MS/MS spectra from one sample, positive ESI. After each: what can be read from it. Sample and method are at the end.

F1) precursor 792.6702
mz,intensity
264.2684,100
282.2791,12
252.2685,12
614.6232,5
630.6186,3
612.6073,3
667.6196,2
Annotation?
Likely the lipid HexCer 42:2;O2 (C48H91NO8, [M+H-H2O]+). Estimated probability 0.82. Eluted at 23.4 min.
Peak assignments: 252.2685: C17H34N+; 264.2684: C18H34N+; 282.2791: C18H36NO+; 614.6232: C42H80NO+

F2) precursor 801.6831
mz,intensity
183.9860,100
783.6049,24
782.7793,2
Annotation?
Best ion formula, uncertain: C46H94N2O6P+. This scan alone may not settle the call. Eluted at 24.0 min.

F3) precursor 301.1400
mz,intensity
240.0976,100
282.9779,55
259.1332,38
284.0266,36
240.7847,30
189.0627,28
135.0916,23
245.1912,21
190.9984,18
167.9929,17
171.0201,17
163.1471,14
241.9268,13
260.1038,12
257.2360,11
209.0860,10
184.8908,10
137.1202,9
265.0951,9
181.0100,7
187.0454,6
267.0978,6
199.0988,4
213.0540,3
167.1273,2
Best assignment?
Composition C16H22NaO4+; not identified further. Another ion of the same compound would help confirm this. Some main peaks are unassigned, so the spectrum may be mixed. Eluted at 23.6 min.

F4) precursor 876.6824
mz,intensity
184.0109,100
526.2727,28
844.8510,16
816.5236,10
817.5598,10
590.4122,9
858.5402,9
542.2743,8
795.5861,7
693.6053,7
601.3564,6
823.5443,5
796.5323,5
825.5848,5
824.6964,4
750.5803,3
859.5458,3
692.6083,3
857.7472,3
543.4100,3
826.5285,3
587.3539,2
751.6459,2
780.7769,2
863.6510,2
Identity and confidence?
Best ion formula, uncertain: C52H95NO7P+. This scan alone may not settle the call. Some main peaks are unassigned, so the spectrum may be mixed. Eluted at 23.7 min.

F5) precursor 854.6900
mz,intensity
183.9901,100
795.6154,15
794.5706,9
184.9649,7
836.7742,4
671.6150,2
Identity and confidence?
Best ion formula, uncertain: C50H95NO7P+. The selected precursor is its M+2 isotope peak. Eluted at 24.0 min.

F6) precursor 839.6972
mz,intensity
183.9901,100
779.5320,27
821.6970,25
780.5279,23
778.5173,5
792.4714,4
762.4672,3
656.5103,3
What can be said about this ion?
Best ion formula, uncertain: C49H96N2O6P+. This scan alone may not settle the call. Some main peaks are unassigned, so the spectrum may be mixed. Eluted at 23.3 min.

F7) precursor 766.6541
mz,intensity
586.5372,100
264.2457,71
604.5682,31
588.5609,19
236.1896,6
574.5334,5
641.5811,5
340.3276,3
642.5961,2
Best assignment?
Composition C46H88NO7+; not identified further. This scan alone may not settle the call. Eluted at 23.5 min.

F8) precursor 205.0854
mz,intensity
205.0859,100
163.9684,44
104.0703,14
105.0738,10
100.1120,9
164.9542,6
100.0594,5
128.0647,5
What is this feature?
By mass alone: 100.1120 C6H14N+. Formula: undetermined. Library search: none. Eluted at 23.9 min.

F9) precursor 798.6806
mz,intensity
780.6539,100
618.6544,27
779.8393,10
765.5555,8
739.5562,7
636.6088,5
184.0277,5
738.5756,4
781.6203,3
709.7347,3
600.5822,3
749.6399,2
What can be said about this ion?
Best ion formula, uncertain: C47H92NO8+. This scan alone may not settle the call. Eluted at 24.0 min.

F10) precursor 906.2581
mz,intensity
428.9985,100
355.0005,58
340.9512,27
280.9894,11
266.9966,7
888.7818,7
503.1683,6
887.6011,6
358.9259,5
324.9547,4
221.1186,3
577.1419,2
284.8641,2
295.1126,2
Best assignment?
Likely siloxane background ion. This scan alone may not settle the call. Estimated probability 0.93. Eluted at 24.0 min.

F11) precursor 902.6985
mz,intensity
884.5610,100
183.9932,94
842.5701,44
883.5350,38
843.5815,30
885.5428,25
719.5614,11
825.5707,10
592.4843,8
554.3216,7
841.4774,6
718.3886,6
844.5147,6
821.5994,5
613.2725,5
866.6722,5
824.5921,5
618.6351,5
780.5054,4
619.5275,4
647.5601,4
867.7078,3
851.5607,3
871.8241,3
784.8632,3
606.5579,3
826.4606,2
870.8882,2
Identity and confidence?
Best ion formula, uncertain: C54H97NO7P+. This scan alone may not settle the call. Some main peaks are unassigned, so the spectrum may be mixed. Eluted at 23.6 min.

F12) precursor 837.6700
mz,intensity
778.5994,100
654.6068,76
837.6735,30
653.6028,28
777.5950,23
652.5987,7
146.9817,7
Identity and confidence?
Best ion formula, uncertain: C47H93N2NaO6P+. The selected precursor is its M+2 isotope peak. Eluted at 23.4 min.

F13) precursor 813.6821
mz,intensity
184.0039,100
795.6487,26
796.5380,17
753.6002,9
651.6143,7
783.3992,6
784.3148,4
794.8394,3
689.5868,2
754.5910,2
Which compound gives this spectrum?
Likely the lipid SM 42:2;O2 (C47H93N2O6P, [M+H]+). This scan alone may not settle the call. Estimated probability 0.74. Eluted at 23.8 min.
Peak assignments: 184.0039: C6H5N2O3P+•; 795.6487: C47H90NO6P+•

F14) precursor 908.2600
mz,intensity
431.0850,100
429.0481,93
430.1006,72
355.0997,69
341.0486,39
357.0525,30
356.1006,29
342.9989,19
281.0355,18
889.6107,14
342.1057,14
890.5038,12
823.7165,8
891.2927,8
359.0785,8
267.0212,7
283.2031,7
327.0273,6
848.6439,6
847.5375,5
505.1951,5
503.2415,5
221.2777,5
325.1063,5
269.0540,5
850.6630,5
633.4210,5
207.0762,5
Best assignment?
Likely siloxane background ion. This scan alone may not settle the call. Estimated probability 0.93. Eluted at 24.0 min.

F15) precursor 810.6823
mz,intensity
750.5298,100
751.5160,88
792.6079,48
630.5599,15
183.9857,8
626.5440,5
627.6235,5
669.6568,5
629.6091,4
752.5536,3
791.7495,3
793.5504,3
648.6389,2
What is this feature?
Best ion formula, uncertain: C48H92NO8+. This scan alone may not settle the call. Some main peaks are unassigned, so the spectrum may be mixed. Eluted at 23.5 min.

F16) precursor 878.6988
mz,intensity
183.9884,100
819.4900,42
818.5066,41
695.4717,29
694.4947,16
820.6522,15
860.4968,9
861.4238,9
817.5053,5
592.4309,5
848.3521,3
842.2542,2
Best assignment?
Best ion formula, uncertain: C52H97NO7P+. This scan alone may not settle the call. Eluted at 24.0 min.

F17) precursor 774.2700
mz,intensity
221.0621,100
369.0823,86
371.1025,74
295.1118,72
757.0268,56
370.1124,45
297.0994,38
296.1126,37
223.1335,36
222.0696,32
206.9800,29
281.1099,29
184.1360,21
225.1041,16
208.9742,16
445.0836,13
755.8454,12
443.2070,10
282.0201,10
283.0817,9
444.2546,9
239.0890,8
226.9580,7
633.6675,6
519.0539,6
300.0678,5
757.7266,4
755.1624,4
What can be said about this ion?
Likely siloxane background ion. This scan alone may not settle the call. Estimated probability 0.93. Eluted at 23.8 min.

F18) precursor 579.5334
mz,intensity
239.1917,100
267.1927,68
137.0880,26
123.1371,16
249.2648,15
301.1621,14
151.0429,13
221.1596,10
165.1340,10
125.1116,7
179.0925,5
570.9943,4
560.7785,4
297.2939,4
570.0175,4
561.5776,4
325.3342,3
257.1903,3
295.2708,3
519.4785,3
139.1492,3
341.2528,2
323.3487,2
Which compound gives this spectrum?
Composition C37H71O4+; not identified further. This scan alone may not settle the call. Some main peaks are unassigned, so the spectrum may be mixed. Eluted at 24.1 min.

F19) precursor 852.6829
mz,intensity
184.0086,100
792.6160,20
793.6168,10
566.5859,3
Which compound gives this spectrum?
Composition C50H95NO7P+; not identified further. This scan alone may not settle the call. Eluted at 23.9 min.

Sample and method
Organism or sample type: Homo sapiens
Instrument: LTQ Velos ETD
Run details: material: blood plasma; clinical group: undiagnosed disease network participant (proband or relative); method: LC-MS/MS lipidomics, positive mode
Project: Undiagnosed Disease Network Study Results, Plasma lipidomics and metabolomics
